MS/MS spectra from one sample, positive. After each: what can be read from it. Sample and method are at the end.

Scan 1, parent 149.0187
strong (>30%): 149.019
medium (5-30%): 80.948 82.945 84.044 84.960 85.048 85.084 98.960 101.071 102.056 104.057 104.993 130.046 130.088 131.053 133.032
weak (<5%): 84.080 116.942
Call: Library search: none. No formula scored well. Eluted at 23 s.

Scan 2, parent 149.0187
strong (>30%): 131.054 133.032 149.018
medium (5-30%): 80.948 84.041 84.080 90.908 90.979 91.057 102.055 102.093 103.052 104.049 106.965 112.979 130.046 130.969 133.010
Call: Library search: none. No formula scored well. Eluted at 24 s.

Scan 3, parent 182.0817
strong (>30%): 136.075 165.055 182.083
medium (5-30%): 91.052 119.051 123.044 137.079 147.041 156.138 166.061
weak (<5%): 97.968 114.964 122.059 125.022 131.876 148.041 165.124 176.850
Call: C9H11NO3, seen as [M+H]+; assigned to Tyrosine, NC(Cc1ccc(O)cc1)C(=O)O. A better scan would help confirm this. Estimated probability 0.91. Eluted at 24 s.
Candidates for C9H11NO3 [M+H]+, with the chance of each: Tyrosine, NC(Cc1ccc(O)cc1)C(=O)O, p=0.91; something else, p=0.09
Fragment ions: 123.044 = C7H7O2+ (C2H5NO lost); 136.075 = C8H10NO+ tyrosine immonium; 165.055 = C9H9O3+ (NH3 lost); 182.083 = C9H12NO3+ (precursor)

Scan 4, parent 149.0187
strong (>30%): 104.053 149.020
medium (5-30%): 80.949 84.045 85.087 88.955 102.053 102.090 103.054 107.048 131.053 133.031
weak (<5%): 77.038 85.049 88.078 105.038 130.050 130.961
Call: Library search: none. No formula scored well. Eluted at 24 s.

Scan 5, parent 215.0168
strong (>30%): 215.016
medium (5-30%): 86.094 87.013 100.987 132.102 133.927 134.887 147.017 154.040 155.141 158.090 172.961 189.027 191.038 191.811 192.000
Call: Best ion formula, uncertain: C6H8NaO7+. A better scan would help confirm this. Eluted at 26 s.

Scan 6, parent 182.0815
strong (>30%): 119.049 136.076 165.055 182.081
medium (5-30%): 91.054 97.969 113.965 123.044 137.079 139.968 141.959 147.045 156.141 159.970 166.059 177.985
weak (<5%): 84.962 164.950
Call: Likely Tyrosine, NC(Cc1ccc(O)cc1)C(=O)O (C9H11NO3, [M+H]+). Estimated probability 0.87. Eluted at 27 s.
Candidates for C9H11NO3 [M+H]+, with the chance of each: Tyrosine, NC(Cc1ccc(O)cc1)C(=O)O, p=0.87; something else, p=0.13
Fragment ions: 91.054 = C7H7+ benzyl/tropylium; 119.049 = C8H7O+ (CH5NO2 lost); 123.044 = C7H7O2+ (C2H5NO lost); 136.076 = C8H10NO+ tyrosine immonium; 147.045 = C9H7O2+ (H2O + NH3 lost); 165.055 = C9H9O3+ (NH3 lost); 182.081 = C9H12NO3+ (precursor)

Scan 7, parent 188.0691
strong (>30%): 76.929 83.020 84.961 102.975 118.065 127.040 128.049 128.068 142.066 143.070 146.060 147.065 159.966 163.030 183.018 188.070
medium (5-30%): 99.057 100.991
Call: Best ion formula, uncertain: C6H11ClN5+. A better scan would help confirm this. Some main peaks are unassigned, so the spectrum may be mixed. Eluted at 27 s.

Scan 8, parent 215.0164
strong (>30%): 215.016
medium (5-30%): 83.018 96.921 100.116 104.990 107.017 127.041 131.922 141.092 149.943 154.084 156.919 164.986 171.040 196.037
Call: Best ion formula, uncertain: C6H8NaO7+. A better scan would help confirm this. Some main peaks are unassigned, so the spectrum may be mixed. Eluted at 28 s.

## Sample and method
Organism or sample type: Homo sapiens
Mass spectrometer: maXis 4G
Preparation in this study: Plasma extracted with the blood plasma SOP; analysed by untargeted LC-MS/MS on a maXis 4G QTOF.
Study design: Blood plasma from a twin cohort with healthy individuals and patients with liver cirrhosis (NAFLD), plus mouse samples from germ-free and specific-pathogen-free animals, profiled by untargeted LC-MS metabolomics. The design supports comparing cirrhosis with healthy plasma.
Material: blood plasma
Clinical group: healthy
Title: Nobel twin study blood plasma
Tags: blood, serum, twins, NAFLD, Cirrhosis
Repository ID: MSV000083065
